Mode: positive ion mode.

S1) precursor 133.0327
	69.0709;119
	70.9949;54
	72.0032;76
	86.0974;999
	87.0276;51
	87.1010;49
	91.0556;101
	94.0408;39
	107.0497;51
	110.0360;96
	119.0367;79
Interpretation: Low-mass fragments fit 69.0709 C5H9+. RT = 0.3 min

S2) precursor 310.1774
	70.0662;258 (C4H8N+)
	98.0610;150 (C5H8NO+)
	116.0716;236 (C5H10NO2+)
	126.0558;91 (C6H8NO2+)
	167.1190;33
	195.1132;26
	213.1245;999 (C10H17N2O3+ (C5H7NO lost))
	214.1279;106
	310.1770;48 (C15H24N3O4+ precursor)
Interpretation: [M+H]+ of C15H23N3O4; probably Pro-Pro-Pro, O=C(O)C1CCCN1C(=O)C1CCCN1C(=O)C1CCCN1 or a near isomer. Likely class: Polypeptides. Estimated probability 0.77. RT = 0.4 min.
Candidates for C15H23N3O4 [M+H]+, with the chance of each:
  Pro-Pro-Pro, O=C(O)C1CCCN1C(=O)C1CCCN1C(=O)C1CCCN1, p=0.77
  something else, p=0.23

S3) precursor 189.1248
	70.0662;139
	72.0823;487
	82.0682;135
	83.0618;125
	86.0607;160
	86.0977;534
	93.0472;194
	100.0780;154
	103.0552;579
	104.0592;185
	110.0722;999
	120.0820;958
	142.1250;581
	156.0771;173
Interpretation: C8H17N2O3+; most likely C8H16N2O3 as [M+H]+. No structure assigned. RT = 0.4 min

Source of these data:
Species named by the depositors: Homo sapiens
Instrument: maXis
Extract: ethanol
Method: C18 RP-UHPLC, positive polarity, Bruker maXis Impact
Material: pork.salami
Data set: CIAO C18-LC-MS/MS Positive Polarity
Tags: fecal, plasma, food
Repository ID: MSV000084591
